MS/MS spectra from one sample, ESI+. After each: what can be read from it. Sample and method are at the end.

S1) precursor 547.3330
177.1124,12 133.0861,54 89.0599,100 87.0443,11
[M+H]+ of C24H50O13, probably dodecaethylene glycol, OCCOCCOCCOCCOCCOCCOCCOCCOCCOCCOCCOCCO. Eluted at 265 s.
Chance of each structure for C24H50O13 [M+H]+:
- 84% dodecaethylene glycol, OCCOCCOCCOCCOCCOCCOCCOCCOCCOCCOCCOCCO
- 16% not listed
Fragment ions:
- m/z 177.1124 C8H17O4+ (*CCOCCOCCOCCO)
- m/z 89.0599 C4H9O2+ (*CCOCCO)
- m/z 87.0443 C4H7O2+

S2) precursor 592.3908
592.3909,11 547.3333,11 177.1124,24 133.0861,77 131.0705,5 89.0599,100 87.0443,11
Ion C26H58NO13+, likely [M+NH4]+ of C26H54O13; structure open. Class: Organooxygen compounds. Eluted at 266 s.
Chance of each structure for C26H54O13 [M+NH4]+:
- 43% CCOCCOCCOCCOCCOCCOCCOCCOCCOCCOCCOCCOCCO
- 5% OCCOCCOCCOCCOCCOCCCCOCCOCCOCCOCCOCCOCCO
- 52% not listed
Fragment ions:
- m/z 592.3909 precursor
- m/z 547.3333 C24H51O13+ loss of C2H7N
- m/z 177.1124 C8H17O4+
- m/z 131.0705 C6H11O3+
- m/z 89.0599 C4H9O2+
- m/z 87.0443 C4H7O2+

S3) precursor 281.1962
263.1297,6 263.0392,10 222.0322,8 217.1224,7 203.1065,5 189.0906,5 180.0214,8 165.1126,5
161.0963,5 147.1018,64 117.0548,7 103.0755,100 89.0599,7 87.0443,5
Ion C13H29O6+, likely [M+H]+ of C13H28O6; structure open. Eluted at 267 s.
Fragment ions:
- m/z 165.1126 C7H17O4+ loss of C6H12O2
- m/z 147.1018 C7H15O3+ loss of C6H14O3
- m/z 117.0548 C5H9O3+ loss of C8H20O3
- m/z 103.0755 C5H11O2+ loss of C8H18O4
- m/z 89.0599 C4H9O2+ loss of C9H20O4
- m/z 87.0443 C4H7O2+ loss of C9H22O4

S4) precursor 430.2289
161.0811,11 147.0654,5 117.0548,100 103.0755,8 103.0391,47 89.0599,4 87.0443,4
[M+NH4]+ of C17H32O11, probably COC(=O)COCCOCCOCCOCCOCCOCCOCC(=O)O. Class: Carboxylic acids and derivatives. Eluted at 267 s.
Chance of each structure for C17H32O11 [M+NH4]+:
- 74% COC(=O)COCCOCCOCCOCCOCCOCCOCC(=O)O
- 26% not listed
Fragment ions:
- m/z 161.0811 C7H13O4+ (*CCOCCOCC(=O)OC)
- m/z 147.0654 C6H11O4+
- m/z 117.0548 C5H9O3+ (*CCOCC(=O)OC)
- m/z 103.0755 C5H11O2+
- m/z 103.0391 C4H7O3+
- m/z 89.0599 C4H9O2+
- m/z 87.0443 C4H7O2+

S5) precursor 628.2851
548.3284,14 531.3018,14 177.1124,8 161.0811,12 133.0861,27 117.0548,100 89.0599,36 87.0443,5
Neutral losses: SO3 to 548.3284. Low-mass fragments fit 161.0811 C7H13O4+, 117.0548 C5H9O3+, 89.0599 C4H9O2+. Tentative formulas, best first: C23H50NO16S+ (98% of fragment height). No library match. Eluted at 267 s.

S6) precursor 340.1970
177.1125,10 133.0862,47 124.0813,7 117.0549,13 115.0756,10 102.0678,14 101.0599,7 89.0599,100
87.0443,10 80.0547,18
Ion C14H30NO8+, likely [M+NH4]+ of C14H26O8; structure open. This scan alone may not settle the call. Eluted at 268 s.
Fragment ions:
- m/z 177.1125 C8H17O4+ loss of C6H13NO4
- m/z 117.0549 C5H9O3+
- m/z 115.0756 C6H11O2+
- m/z 101.0599 C5H9O2+
- m/z 89.0599 C4H9O2+
- m/z 87.0443 C4H7O2+

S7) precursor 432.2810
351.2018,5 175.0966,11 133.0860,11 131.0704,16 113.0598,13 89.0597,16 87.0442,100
[M+NH4]+ of C18H38O10, probably Nonaethylene glycol, OCCOCCOCCOCCOCCOCCOCCOCCOCCO. Eluted at 270 s.
Chance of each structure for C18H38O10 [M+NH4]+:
- 79% Nonaethylene glycol, OCCOCCOCCOCCOCCOCCOCCOCCOCCO
- 21% not listed
Fragment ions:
- m/z 351.2018 C16H31O8+ loss of C2H11NO2
- m/z 175.0966 C8H15O4+
- m/z 131.0704 C6H11O3+
- m/z 113.0598 C6H9O2+
- m/z 89.0597 C4H9O2+ (*CCOCCO)
- m/z 87.0442 C4H7O2+

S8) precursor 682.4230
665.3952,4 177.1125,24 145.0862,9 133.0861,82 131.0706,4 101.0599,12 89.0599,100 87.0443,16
Ion C29H64NO16+, likely [M+NH4]+ of C29H60O16; structure open. Eluted at 270 s.
Chance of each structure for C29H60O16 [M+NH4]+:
- 9% OCCOCCOCCOCCOCCOCCOCCOCC(O)COCCOCCOCCOCCOCCOCCO (in silico)
- 5% COC(O)COCCOCCOCCOCCOCCOCCOCCOCCOCCOCCOCCOCCOCCO
- 3% OCCOCCOCCOCCOCCOCCOCC(O)CC(O)COCCOCCOCCOCCOCCOCCO (in silico)
- 83% not listed
Fragment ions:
- m/z 665.3952 C29H61O16+ loss of NH3
- m/z 177.1125 C8H17O4+
- m/z 145.0862 C7H13O3+
- m/z 131.0706 C6H11O3+
- m/z 101.0599 C5H9O2+
- m/z 89.0599 C4H9O2+
- m/z 87.0443 C4H7O2+

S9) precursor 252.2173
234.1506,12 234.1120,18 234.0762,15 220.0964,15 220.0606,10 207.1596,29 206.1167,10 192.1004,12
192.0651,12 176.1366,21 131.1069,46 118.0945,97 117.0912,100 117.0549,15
Ion C12H30NO4+, likely [M+NH4]+ of C12H26O4; structure open. Eluted at 272 s.

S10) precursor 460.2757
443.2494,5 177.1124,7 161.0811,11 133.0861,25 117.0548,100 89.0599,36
[M+NH4]+ of C19H38O11, probably COC(=O)COCCOCCOCCOCCOCCOCCOCCOCCO. Class: Carboxylic acids and derivatives. Eluted at 274 s.
Chance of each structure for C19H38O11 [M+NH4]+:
- 74% COC(=O)COCCOCCOCCOCCOCCOCCOCCOCCO
- 5% O=C(O)CCOCCOCCOCCOCCOCCOCCOCCOCCO
- 21% not listed
Fragment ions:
- m/z 443.2494 C19H39O11+ loss of NH3
- m/z 177.1124 C8H17O4+ (*CCOCCOCCOCCO)
- m/z 161.0811 C7H13O4+
- m/z 117.0548 C5H9O3+
- m/z 89.0599 C4H9O2+ (*CCOCCO)

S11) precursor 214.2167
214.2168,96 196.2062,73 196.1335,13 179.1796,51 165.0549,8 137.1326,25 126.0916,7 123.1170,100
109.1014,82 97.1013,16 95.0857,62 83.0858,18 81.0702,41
Ion C13H28NO+, likely [M+H]+ of C13H27NO; structure open. Eluted at 275 s.
Fragment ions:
- m/z 214.2168 precursor
- m/z 196.2062 C13H26N+ loss of H2O
- m/z 179.1796 C13H23+ loss of H2O + NH3
- m/z 137.1326 C10H17+ loss of C3H11NO
- m/z 109.1014 C8H13+ loss of C5H15NO
- m/z 97.1013 C7H13+ loss of C6H15NO
- m/z 95.0857 C7H11+ loss of C6H17NO
- m/z 83.0858 C6H11+ loss of C7H17NO
- m/z 81.0702 C6H9+ loss of C7H19NO

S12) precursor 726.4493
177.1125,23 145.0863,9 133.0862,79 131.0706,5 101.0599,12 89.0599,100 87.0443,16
Ion C31H68NO17+, likely [M+NH4]+ of C31H64O17; structure open. Class: Glycerolipids. Eluted at 278 s.
Chance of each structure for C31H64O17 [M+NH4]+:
- 7% OCCOCCOCCOCCOCCOCCOCCOCC(O)COCCOCCOCCOCCOCCOCCOCCO (in silico)
- 3% OCCOCCOCCOCCOCCOCCOCCOCCOCC(O)COCCOCCOCCOCCOCCOCCO (in silico)
- 90% not listed
Fragment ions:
- m/z 177.1125 C8H17O4+
- m/z 145.0863 C7H13O3+
- m/z 131.0706 C6H11O3+
- m/z 101.0599 C5H9O2+
- m/z 89.0599 C4H9O2+
- m/z 87.0443 C4H7O2+

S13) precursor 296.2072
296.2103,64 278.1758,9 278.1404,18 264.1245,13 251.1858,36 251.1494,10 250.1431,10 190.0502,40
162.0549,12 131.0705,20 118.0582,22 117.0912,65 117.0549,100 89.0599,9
Neutral losses: CH3NO to 251.1858. Low-mass fragments fit 117.0912 C6H13O2+, 89.0599 C4H9O2+. No confident formula. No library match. Eluted at 278 s.

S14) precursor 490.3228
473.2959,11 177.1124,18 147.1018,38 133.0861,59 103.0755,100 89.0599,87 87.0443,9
[M+NH4]+ of C21H44O11, probably COCCOCCOCCOCCOCCOCCOCCOCCOCCOCCO. Class: Organooxygen compounds. Eluted at 279 s.
Chance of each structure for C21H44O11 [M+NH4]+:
- 75% COCCOCCOCCOCCOCCOCCOCCOCCOCCOCCO
- 25% not listed
Fragment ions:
- m/z 473.2959 C21H45O11+ loss of NH3
- m/z 177.1124 C8H17O4+
- m/z 147.1018 C7H15O3+ (*CCOCCOCCOC)
- m/z 103.0755 C5H11O2+ (*CCOCCOC)
- m/z 89.0599 C4H9O2+
- m/z 87.0443 C4H7O2+

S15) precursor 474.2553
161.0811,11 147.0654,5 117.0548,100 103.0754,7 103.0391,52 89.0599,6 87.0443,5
[M+NH4]+ of C19H36O12, probably COC(=O)COCCOCCOCCOCCOCCOCCOCCOCC(=O)O. Class: Carboxylic acids and derivatives. Eluted at 281 s.
Chance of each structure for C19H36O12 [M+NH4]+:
- 72% COC(=O)COCCOCCOCCOCCOCCOCCOCCOCC(=O)O
- 28% not listed
Fragment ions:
- m/z 161.0811 C7H13O4+ (*CCOCCOCC(=O)OC)
- m/z 147.0654 C6H11O4+
- m/z 117.0548 C5H9O3+ (*CCOCC(=O)OC)
- m/z 103.0754 C5H11O2+
- m/z 103.0391 C4H7O3+
- m/z 89.0599 C4H9O2+
- m/z 87.0443 C4H7O2+

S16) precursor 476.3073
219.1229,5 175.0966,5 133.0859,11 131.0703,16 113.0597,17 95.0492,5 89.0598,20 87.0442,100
[M+NH4]+ of C20H42O11, probably decaethylene glycol, OCCOCCOCCOCCOCCOCCOCCOCCOCCOCCO. Class: Organooxygen compounds. Eluted at 282 s.
Chance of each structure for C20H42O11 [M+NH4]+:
- 73% decaethylene glycol, OCCOCCOCCOCCOCCOCCOCCOCCOCCOCCO
- 3% COC(COCCOCCOCCOCCOCCOCCOCCOCCO)OC
- 24% not listed
Fragment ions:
- m/z 219.1229 C10H19O5+
- m/z 175.0966 C8H15O4+
- m/z 131.0703 C6H11O3+
- m/z 113.0597 C6H9O2+
- m/z 95.0492 C6H7O+
- m/z 89.0598 C4H9O2+ (*CCOCCO)
- m/z 87.0442 C4H7O2+

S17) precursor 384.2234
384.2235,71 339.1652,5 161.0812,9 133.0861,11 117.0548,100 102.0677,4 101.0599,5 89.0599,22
Ion formula probably C16H34NO9+. Eluted at 283 s.
Chance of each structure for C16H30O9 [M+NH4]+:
- 30% CCOC(=O)CCOCCOCCOCCOCCOCC(=O)OC
- 70% not listed
Fragment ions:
- m/z 384.2235 precursor
- m/z 339.1652 C14H27O9+ loss of C2H7N
- m/z 161.0812 C7H13O4+
- m/z 117.0548 C5H9O3+
- m/z 101.0599 C5H9O2+
- m/z 89.0599 C4H9O2+

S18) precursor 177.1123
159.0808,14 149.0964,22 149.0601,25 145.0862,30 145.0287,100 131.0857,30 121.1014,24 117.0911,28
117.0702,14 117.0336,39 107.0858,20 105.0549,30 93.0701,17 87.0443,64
Ion formula probably C8H17O4+. Eluted at 284 s.

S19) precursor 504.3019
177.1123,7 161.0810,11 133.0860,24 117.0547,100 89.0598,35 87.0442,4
[M+NH4]+ of C21H42O12, probably COC(=O)COCCOCCOCCOCCOCCOCCOCCOCCOCCO. Eluted at 284 s.
Chance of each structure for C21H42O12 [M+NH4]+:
- 79% COC(=O)COCCOCCOCCOCCOCCOCCOCCOCCOCCO
- 21% not listed
Fragment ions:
- m/z 177.1123 C8H17O4+ (*CCOCCOCCOCCO)
- m/z 161.0810 C7H13O4+
- m/z 117.0547 C5H9O3+
- m/z 89.0598 C4H9O2+ (*CCOCCO)
- m/z 87.0442 C4H7O2+

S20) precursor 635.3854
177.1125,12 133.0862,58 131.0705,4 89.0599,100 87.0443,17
[M+H]+ of C28H58O15, probably HO-PEG14-OH, OCCOCCOCCOCCOCCOCCOCCOCCOCCOCCOCCOCCOCCOCCO. Class: Organooxygen compounds. Eluted at 284 s.
Chance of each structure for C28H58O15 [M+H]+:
- 83% HO-PEG14-OH, OCCOCCOCCOCCOCCOCCOCCOCCOCCOCCOCCOCCOCCOCCO
- 17% not listed
Fragment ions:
- m/z 177.1125 C8H17O4+ (*CCOCCOCCOCCO)
- m/z 131.0705 C6H11O3+
- m/z 89.0599 C4H9O2+ (*CCOCCO)
- m/z 87.0443 C4H7O2+

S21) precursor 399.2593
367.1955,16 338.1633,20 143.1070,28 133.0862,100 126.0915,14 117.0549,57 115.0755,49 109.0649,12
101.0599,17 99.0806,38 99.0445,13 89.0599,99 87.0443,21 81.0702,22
Ion formula probably C18H39O9+. Eluted at 286 s.
Fragment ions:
- m/z 143.1070 C8H15O2+
- m/z 117.0549 C5H9O3+
- m/z 115.0755 C6H11O2+
- m/z 109.0649 C7H9O+
- m/z 101.0599 C5H9O2+
- m/z 99.0806 C6H11O+
- m/z 99.0445 C5H7O2+
- m/z 89.0599 C4H9O2+
- m/z 87.0443 C4H7O2+
- m/z 81.0702 C6H9+

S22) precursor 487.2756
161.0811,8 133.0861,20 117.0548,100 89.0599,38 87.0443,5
Tentatively COC(=O)COCCOCCOCCOCCOCCOCCOCCOCCOCCO (C21H42O12, [M+H]+). Class: Carboxylic acids and derivatives. Eluted at 286 s.
Chance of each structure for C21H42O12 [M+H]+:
- 63% COC(=O)COCCOCCOCCOCCOCCOCCOCCOCCOCCO
- 7% O=C(O)CCOCCOCCOCCOCCOCCOCCOCCOCCOCCO
- 30% not listed
Fragment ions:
- m/z 161.0811 C7H13O4+
- m/z 117.0548 C5H9O3+
- m/z 89.0599 C4H9O2+
- m/z 87.0443 C4H7O2+

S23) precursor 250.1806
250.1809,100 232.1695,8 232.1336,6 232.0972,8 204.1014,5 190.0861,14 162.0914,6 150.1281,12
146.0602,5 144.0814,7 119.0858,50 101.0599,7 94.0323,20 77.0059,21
Ion C15H24NO2+, likely [M+H]+ of C15H23NO2; structure open. Eluted at 287 s.

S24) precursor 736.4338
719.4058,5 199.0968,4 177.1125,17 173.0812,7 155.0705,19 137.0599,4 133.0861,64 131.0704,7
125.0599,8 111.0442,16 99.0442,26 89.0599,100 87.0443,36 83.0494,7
Ion C32H66NO17+, likely [M+NH4]+ of C32H62O17; structure open. Eluted at 290 s.
Chance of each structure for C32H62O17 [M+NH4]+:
- 12% OCCOCCOCCOCCOCCOCCOCCOC1COC2C(OCCOCCOCCOCCOCCOCCO)COC12 (in silico)
- 88% not listed
Fragment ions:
- m/z 719.4058 C32H63O17+ loss of NH3
- m/z 199.0968 C10H15O4+
- m/z 177.1125 C8H17O4+
- m/z 173.0812 C8H13O4+
- m/z 155.0705 C8H11O3+
- m/z 137.0599 C8H9O2+
- m/z 131.0704 C6H11O3+
- m/z 125.0599 C7H9O2+
- m/z 111.0442 C6H7O2+
- m/z 99.0442 C5H7O2+
- m/z 89.0599 C4H9O2+
- m/z 87.0443 C4H7O2+
- m/z 83.0494 C5H7O+

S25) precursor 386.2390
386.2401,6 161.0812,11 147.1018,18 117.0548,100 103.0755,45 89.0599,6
Tentatively COCCOCCOCCOCCOCCOCCOCC(=O)OC (C16H32O9, [M+NH4]+). Class: Carboxylic acids and derivatives. Eluted at 291 s.
Chance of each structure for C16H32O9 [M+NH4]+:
- 68% COCCOCCOCCOCCOCCOCCOCC(=O)OC
- 3% COCCOCCOCCOCCOCCOCCOCCC(=O)O
- 29% not listed
Fragment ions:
- m/z 386.2401 precursor
- m/z 161.0812 C7H13O4+
- m/z 147.1018 C7H15O3+
- m/z 117.0548 C5H9O3+
- m/z 103.0755 C5H11O2+
- m/z 89.0599 C4H9O2+

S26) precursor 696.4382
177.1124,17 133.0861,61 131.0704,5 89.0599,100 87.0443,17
[M+NH4]+ of C30H62O16, probably HO-PEG15-OH, OCCOCCOCCOCCOCCOCCOCCOCCOCCOCCOCCOCCOCCOCCOCCO. Class: Organooxygen compounds. Eluted at 292 s.
Chance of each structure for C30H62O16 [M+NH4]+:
- 89% HO-PEG15-OH, OCCOCCOCCOCCOCCOCCOCCOCCOCCOCCOCCOCCOCCOCCOCCO
- 11% not listed
Fragment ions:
- m/z 177.1124 C8H17O4+ (*CCOCCOCCOCCO)
- m/z 131.0704 C6H11O3+
- m/z 89.0599 C4H9O2+ (*CCOCCO)
- m/z 87.0443 C4H7O2+

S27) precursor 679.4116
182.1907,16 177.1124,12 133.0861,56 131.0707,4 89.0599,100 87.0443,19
[M+H]+ of C30H62O16, probably HO-PEG15-OH, OCCOCCOCCOCCOCCOCCOCCOCCOCCOCCOCCOCCOCCOCCOCCO. Eluted at 293 s.
Chance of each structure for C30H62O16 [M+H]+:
- 86% HO-PEG15-OH, OCCOCCOCCOCCOCCOCCOCCOCCOCCOCCOCCOCCOCCOCCOCCO
- 14% not listed
Fragment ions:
- m/z 177.1124 C8H17O4+ (*CCOCCOCCOCCO)
- m/z 131.0707 C6H11O3+
- m/z 89.0599 C4H9O2+ (*CCOCCO)
- m/z 87.0443 C4H7O2+

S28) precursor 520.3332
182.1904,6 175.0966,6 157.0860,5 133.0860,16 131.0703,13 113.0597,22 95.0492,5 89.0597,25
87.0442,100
[M+NH4]+ of C22H46O12, probably undecaethylene glycol, OCCOCCOCCOCCOCCOCCOCCOCCOCCOCCOCCO. Class: Organooxygen compounds. Eluted at 293 s.
Chance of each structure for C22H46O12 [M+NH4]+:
- 71% undecaethylene glycol, OCCOCCOCCOCCOCCOCCOCCOCCOCCOCCOCCO
- 29% not listed
Fragment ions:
- m/z 182.1904 C12H24N+
- m/z 175.0966 C8H15O4+
- m/z 157.0860 C8H13O3+
- m/z 131.0703 C6H11O3+
- m/z 113.0597 C6H9O2+
- m/z 95.0492 C6H7O+
- m/z 89.0597 C4H9O2+ (*CCOCCO)
- m/z 87.0442 C4H7O2+

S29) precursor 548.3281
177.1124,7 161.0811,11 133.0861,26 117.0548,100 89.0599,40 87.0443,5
[M+NH4]+ of C23H46O13, probably COC(=O)COCCOCCOCCOCCOCCOCCOCCOCCOCCOCCO. Class: Carboxylic acids and derivatives. Eluted at 296 s.
Chance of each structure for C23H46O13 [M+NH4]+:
- 73% COC(=O)COCCOCCOCCOCCOCCOCCOCCOCCOCCOCCO
- 4% O=C(O)CCOCCOCCOCCOCCOCCOCCOCCOCCOCCOCCO
- 23% not listed
Fragment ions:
- m/z 177.1124 C8H17O4+ (*CCOCCOCCOCCO)
- m/z 161.0811 C7H13O4+
- m/z 117.0548 C5H9O3+
- m/z 89.0599 C4H9O2+ (*CCOCCO)
- m/z 87.0443 C4H7O2+

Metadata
Source given for the study: environmental samples
MS platform: Q Exactive
This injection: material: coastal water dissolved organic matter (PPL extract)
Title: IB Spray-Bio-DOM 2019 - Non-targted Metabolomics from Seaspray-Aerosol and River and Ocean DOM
